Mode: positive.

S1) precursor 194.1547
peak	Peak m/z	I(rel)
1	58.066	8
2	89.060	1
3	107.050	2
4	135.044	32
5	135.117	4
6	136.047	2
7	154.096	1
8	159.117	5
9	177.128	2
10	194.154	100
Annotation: Likely formula C12H19NO ([M+H]+, ion C12H20NO+). Retention time: 10.9 min.

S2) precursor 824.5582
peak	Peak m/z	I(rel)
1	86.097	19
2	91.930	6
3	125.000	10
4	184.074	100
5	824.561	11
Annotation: Probably PC 36:2, C44H84NO8P, as [M+K]+. This ion alone may not settle the call. Estimated probability 0.84. Retention time: 10.9 min.
Peak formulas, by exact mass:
  m/z 86.097 C5H12N+
  m/z 824.561 precursor

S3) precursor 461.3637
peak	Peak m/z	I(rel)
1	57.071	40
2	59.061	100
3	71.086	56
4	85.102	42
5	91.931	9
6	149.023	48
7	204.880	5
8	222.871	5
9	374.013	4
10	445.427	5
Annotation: The ion is C29H49O4+. This scan alone may not settle the call. Estimated probability 0.94. Retention time: 10.9 min.
Peak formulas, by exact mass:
  m/z 57.071 C4H9+
  m/z 71.086 C5H11+
  m/z 85.102 C6H13+
  m/z 149.023 C8H5O3+

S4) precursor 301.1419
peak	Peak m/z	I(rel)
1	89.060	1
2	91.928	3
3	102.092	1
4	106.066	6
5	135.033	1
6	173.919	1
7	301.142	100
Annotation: Low-mass fragments fit 106.066 C7H8N+, 89.060 C4H9O2+. Formula: undetermined. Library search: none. Retention time: 10.9 min.

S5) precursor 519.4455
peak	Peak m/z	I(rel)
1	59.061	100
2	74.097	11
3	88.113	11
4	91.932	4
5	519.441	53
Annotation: Low-mass fragments fit 88.113 C5H14N+, 74.097 C4H12N+, 59.061 C2H7N2+. Formula: undetermined. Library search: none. Retention time: 11.0 min.

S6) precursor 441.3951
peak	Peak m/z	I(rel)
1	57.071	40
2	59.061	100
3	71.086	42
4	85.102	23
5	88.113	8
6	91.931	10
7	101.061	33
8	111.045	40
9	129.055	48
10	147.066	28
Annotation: Likely formula C27H52O4 ([M+H]+, ion C27H53O4+). Estimated probability 0.89. Retention time: 11.0 min.
Peak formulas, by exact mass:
  m/z 57.071 C4H9+
  m/z 71.086 C5H11+
  m/z 85.102 C6H13+
  m/z 101.061 C5H9O2+
  m/z 111.045 C6H7O2+
  m/z 129.055 C6H9O3+
  m/z 147.066 C6H11O4+
Ranked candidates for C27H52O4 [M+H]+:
  CCCCCCCCCCCCCOC(=O)CCCCC(=O)OCCCCCCCC (in silico) 0.14
  something else 0.86

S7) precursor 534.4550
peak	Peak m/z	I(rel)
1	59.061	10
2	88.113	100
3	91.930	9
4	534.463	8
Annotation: Low-mass fragments fit 88.113 C5H14N+, 59.061 C2H7N2+. Formula: undetermined. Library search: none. Retention time: 11.0 min.

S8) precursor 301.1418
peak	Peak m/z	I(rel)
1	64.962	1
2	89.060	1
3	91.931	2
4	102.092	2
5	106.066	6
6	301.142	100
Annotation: Low-mass fragments fit 106.066 C7H8N+, 89.060 C4H9O2+. Formula: undetermined. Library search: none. Retention time: 11.1 min.

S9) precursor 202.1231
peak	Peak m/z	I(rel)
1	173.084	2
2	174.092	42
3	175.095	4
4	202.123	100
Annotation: Tentatively 6-ethoxy-2,4-dimethylquinoline, CCOc1ccc2nc(C)cc(C)c2c1 (C13H15NO, [M+H]+). Estimated probability 0.66. Retention time: 11.1 min.
Peak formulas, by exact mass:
  m/z 174.092 C11H12NO+ loss of C2H4
  m/z 202.123 precursor
Ranked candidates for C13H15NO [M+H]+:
  6-ethoxy-2,4-dimethylquinoline, CCOc1ccc2nc(C)cc(C)c2c1 0.66
  something else 0.34

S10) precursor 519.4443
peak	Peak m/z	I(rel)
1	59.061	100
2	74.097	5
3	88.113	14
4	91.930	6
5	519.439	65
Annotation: Low-mass fragments fit 88.113 C5H14N+, 74.097 C4H12N+, 59.061 C2H7N2+. Formula: undetermined. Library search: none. Retention time: 11.1 min.

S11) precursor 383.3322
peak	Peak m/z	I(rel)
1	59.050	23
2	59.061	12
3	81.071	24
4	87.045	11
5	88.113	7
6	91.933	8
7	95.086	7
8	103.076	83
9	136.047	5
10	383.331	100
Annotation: The ion is C27H43O+. This scan alone may not settle the call. Retention time: 11.1 min.

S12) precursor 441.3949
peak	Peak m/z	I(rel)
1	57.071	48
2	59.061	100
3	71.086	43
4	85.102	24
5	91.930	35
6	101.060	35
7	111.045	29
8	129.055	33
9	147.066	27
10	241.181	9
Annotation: Likely formula C27H52O4 ([M+H]+, ion C27H53O4+). Estimated probability 0.90. Retention time: 11.1 min.
Peak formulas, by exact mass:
  m/z 57.071 C4H9+
  m/z 71.086 C5H11+
  m/z 85.102 C6H13+
  m/z 101.060 C5H9O2+
  m/z 111.045 C6H7O2+
  m/z 129.055 C6H9O3+
  m/z 147.066 C6H11O4+
  m/z 241.181 C14H25O3+
Ranked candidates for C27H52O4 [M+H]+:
  CCCCCCCCCCCCCOC(=O)CCCCC(=O)OCCCCCCCC (in silico) 0.14
  something else 0.86

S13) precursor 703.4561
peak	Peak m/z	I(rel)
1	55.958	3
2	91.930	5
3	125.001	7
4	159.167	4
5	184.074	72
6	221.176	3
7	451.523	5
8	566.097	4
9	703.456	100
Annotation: Formula candidates: C37H68O10P+, score 0.08. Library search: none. Retention time: 11.1 min.

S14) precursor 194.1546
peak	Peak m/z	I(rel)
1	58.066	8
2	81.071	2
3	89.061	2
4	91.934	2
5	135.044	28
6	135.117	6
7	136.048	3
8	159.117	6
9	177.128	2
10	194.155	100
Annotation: Likely formula C12H19NO ([M+H]+, ion C12H20NO+). Retention time: 11.2 min.

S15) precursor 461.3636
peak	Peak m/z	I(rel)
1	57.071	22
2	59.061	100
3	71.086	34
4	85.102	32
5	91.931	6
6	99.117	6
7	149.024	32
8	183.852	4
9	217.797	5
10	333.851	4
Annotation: Likely formula C29H48O4 ([M+H]+, ion C29H49O4+). Estimated probability 0.84. Retention time: 11.2 min.
Peak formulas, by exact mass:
  m/z 57.071 C4H9+
  m/z 71.086 C5H11+
  m/z 85.102 C6H13+
  m/z 99.117 C7H15+
  m/z 149.024 C8H5O3+
Ranked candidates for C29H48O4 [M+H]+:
  CC(C)CCCCCCCCOC(=O)c1ccccc1C(=O)OCCCCCCCC(C)C 0.10
  1-O-decyl 2-O-undecyl benzene-1,2-dicarboxylate, CCCCCCCCCCCOC(=O)c1ccccc1C(=O)OCCCCCCCCCC 0.08
  CC(C)CCCCCCCCCCOC(=O)c1ccccc1C(=O)OCCCCCC(C)C 0.05
  1-O-decyl 2-O-(9-methyldecyl) benzene-1,2-dicarboxylate, CCCCCCCCCCOC(=O)c1ccccc1C(=O)OCCCCCCCCC(C)C 0.04
  2-O-(8-methylnonyl) 1-O-undecyl benzene-1,2-dicarboxylate, CCCCCCCCCCCOC(=O)c1ccccc1C(=O)OCCCCCCCC(C)C 0.03
  something else 0.70

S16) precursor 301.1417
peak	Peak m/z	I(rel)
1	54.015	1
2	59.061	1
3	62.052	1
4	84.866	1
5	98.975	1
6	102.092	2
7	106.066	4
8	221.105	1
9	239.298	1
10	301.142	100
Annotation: Low-mass fragments fit 106.066 C7H8N+, 102.092 C5H12NO+, 59.061 C2H7N2+. Formula candidates: C14H17N6O2+, score 0.10. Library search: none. Retention time: 11.2 min.

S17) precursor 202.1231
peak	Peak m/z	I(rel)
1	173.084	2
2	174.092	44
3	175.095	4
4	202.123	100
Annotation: Tentatively 6-ethoxy-2,4-dimethylquinoline, CCOc1ccc2nc(C)cc(C)c2c1 (C13H15NO, [M+H]+). Estimated probability 0.67. Retention time: 11.2 min.
Peak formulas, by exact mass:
  m/z 174.092 C11H12NO+ loss of C2H4
  m/z 202.123 precursor
Ranked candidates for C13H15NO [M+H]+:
  6-ethoxy-2,4-dimethylquinoline, CCOc1ccc2nc(C)cc(C)c2c1 0.67
  something else 0.33

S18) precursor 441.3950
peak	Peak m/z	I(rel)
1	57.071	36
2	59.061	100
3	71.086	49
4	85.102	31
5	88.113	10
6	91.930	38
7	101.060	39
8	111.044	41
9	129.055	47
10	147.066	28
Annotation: Likely formula C27H52O4 ([M+H]+, ion C27H53O4+). Likely class: Fatty Acyls. Estimated probability 0.90. Retention time: 11.3 min.
Peak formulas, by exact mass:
  m/z 57.071 C4H9+
  m/z 71.086 C5H11+
  m/z 85.102 C6H13+
  m/z 101.060 C5H9O2+
  m/z 111.044 C6H7O2+
  m/z 129.055 C6H9O3+
  m/z 147.066 C6H11O4+
Ranked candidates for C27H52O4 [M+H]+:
  CCCCCCCCCCCCCOC(=O)CCCCC(=O)OCCCCCCCC (in silico) 0.14
  something else 0.86

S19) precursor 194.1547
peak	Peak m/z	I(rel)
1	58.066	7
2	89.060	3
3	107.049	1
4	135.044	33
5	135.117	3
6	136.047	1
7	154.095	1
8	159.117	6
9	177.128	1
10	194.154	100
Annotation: Likely formula C12H19NO ([M+H]+, ion C12H20NO+). Retention time: 11.4 min.

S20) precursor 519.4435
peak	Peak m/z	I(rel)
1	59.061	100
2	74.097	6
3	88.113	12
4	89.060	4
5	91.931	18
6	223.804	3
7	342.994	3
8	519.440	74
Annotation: The ion is C31H60NaO4+. This ion alone may not settle the call. Much of the strong signal is not assigned to this ion. Retention time: 11.4 min.

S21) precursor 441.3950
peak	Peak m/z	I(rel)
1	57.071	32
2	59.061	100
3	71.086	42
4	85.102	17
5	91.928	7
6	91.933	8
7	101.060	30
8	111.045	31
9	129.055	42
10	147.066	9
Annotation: Likely formula C27H52O4 ([M+H]+, ion C27H53O4+). Estimated probability 0.89. Retention time: 11.4 min.
Peak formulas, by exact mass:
  m/z 57.071 C4H9+
  m/z 71.086 C5H11+
  m/z 85.102 C6H13+
  m/z 101.060 C5H9O2+
  m/z 111.045 C6H7O2+
  m/z 129.055 C6H9O3+
  m/z 147.066 C6H11O4+
Ranked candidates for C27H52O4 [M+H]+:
  CCCCCCCCCCCCCOC(=O)CCCCC(=O)OCCCCCCCC (in silico) 0.14
  something else 0.86

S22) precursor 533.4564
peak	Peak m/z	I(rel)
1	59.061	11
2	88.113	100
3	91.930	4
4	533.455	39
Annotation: The ion is C32H62NaO4+. This ion alone may not settle the call. Much of the strong signal is not assigned to this ion. Retention time: 11.5 min.

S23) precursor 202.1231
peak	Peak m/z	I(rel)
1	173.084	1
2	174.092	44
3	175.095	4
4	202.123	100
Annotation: Tentatively 6-ethoxy-2,4-dimethylquinoline, CCOc1ccc2nc(C)cc(C)c2c1 (C13H15NO, [M+H]+). Estimated probability 0.67. Retention time: 11.5 min.
Peak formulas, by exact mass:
  m/z 174.092 C11H12NO+ loss of C2H4
  m/z 202.123 precursor
Ranked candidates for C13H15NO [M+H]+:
  6-ethoxy-2,4-dimethylquinoline, CCOc1ccc2nc(C)cc(C)c2c1 0.67
  something else 0.33

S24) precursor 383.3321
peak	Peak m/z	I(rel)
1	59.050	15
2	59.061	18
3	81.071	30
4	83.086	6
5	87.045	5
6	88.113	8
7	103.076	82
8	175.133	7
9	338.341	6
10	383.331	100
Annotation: Low-mass fragments fit 88.113 C5H14N+, 87.045 C4H7O2+, 83.086 C6H11+, 81.071 C6H9+, 59.061 C2H7N2+, 59.050 C3H7O+. Formula: undetermined. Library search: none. Retention time: 11.5 min.

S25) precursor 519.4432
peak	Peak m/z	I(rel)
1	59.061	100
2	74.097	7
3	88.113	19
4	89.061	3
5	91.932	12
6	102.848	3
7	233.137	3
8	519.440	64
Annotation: The ion is C31H60NaO4+. This ion alone may not settle the call. Much of the strong signal is not assigned to this ion. Retention time: 11.6 min.

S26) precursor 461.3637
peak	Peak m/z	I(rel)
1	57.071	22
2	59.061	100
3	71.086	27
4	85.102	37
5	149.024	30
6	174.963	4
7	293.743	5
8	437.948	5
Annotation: The ion is C29H49O4+. This scan alone may not settle the call. Estimated probability 0.94. Retention time: 11.6 min.
Peak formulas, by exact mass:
  m/z 57.071 C4H9+
  m/z 71.086 C5H11+
  m/z 85.102 C6H13+
  m/z 149.024 C8H5O3+

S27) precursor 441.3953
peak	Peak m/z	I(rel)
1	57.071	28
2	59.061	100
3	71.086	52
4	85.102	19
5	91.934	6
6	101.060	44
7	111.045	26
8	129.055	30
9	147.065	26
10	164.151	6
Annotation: Likely formula C27H52O4 ([M+H]+, ion C27H53O4+). Estimated probability 0.90. Retention time: 11.6 min.
Peak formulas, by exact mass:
  m/z 57.071 C4H9+
  m/z 71.086 C5H11+
  m/z 85.102 C6H13+
  m/z 101.060 C5H9O2+
  m/z 111.045 C6H7O2+
  m/z 129.055 C6H9O3+
  m/z 147.065 C6H11O4+
Ranked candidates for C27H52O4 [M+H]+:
  CCCCCCCCCCCCCOC(=O)CCCCC(=O)OCCCCCCCC (in silico) 0.14
  something else 0.86

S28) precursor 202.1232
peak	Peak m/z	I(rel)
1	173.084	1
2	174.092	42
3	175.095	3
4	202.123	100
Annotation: Tentatively 6-ethoxy-2,4-dimethylquinoline, CCOc1ccc2nc(C)cc(C)c2c1 (C13H15NO, [M+H]+). Estimated probability 0.67. Retention time: 11.7 min.
Peak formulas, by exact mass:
  m/z 174.092 C11H12NO+ loss of C2H4
  m/z 202.123 precursor
Ranked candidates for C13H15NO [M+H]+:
  6-ethoxy-2,4-dimethylquinoline, CCOc1ccc2nc(C)cc(C)c2c1 0.67
  something else 0.33

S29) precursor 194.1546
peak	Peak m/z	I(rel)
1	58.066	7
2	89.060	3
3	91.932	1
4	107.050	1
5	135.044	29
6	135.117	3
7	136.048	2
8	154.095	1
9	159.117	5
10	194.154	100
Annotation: Likely formula C12H19NO ([M+H]+, ion C12H20NO+). Retention time: 11.7 min.

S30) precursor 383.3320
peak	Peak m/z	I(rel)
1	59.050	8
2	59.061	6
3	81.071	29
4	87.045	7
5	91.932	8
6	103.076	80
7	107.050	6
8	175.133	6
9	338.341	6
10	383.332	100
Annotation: Low-mass fragments fit 87.045 C4H7O2+, 81.071 C6H9+, 59.061 C2H7N2+, 59.050 C3H7O+. Formula: undetermined. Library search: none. Retention time: 11.7 min.

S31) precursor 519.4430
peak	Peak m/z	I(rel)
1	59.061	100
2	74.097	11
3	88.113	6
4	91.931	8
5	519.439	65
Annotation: Best ion formula, uncertain: C31H60NaO4+. This ion alone may not settle the call. Much of the strong signal is not assigned to this ion. Retention time: 11.7 min.

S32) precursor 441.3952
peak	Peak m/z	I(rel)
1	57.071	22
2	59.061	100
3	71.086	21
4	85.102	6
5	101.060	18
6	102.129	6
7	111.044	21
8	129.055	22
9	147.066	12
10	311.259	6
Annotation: Likely formula C27H52O4 ([M+H]+, ion C27H53O4+). Estimated probability 0.89. Retention time: 11.8 min.
Peak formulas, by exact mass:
  m/z 57.071 C4H9+
  m/z 71.086 C5H11+
  m/z 85.102 C6H13+
  m/z 101.060 C5H9O2+
  m/z 111.044 C6H7O2+
  m/z 129.055 C6H9O3+
  m/z 147.066 C6H11O4+
  m/z 311.259 C19H35O3+ loss of C8H18O
Ranked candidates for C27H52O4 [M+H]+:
  CCCCCCCCCCCCCOC(=O)CCCCC(=O)OCCCCCCCC (in silico) 0.14
  something else 0.86

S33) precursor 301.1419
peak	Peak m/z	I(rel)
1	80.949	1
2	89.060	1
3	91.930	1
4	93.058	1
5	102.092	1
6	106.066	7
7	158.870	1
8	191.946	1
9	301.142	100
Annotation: Low-mass fragments fit 106.066 C7H8N+, 89.060 C4H9O2+. Formula: undetermined. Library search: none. Retention time: 11.8 min.

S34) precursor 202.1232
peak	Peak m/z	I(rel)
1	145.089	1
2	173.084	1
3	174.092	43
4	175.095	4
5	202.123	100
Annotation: Tentatively 6-ethoxy-2,4-dimethylquinoline, CCOc1ccc2nc(C)cc(C)c2c1 (C13H15NO, [M+H]+). Likely class: Quinolines and derivatives. Estimated probability 0.67. Retention time: 11.8 min.
Peak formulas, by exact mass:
  m/z 174.092 C11H12NO+ loss of C2H4
  m/z 202.123 precursor
Ranked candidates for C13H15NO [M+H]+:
  6-ethoxy-2,4-dimethylquinoline, CCOc1ccc2nc(C)cc(C)c2c1 0.67
  something else 0.33

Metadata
Source: Homo sapiens
MS platform: Q-Exactive
Preparation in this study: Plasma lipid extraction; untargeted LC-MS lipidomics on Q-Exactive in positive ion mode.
Material: plasma
Method: positive mode LC-MS, Q-Exactive
Clinical group: early-stage lung cancer
Data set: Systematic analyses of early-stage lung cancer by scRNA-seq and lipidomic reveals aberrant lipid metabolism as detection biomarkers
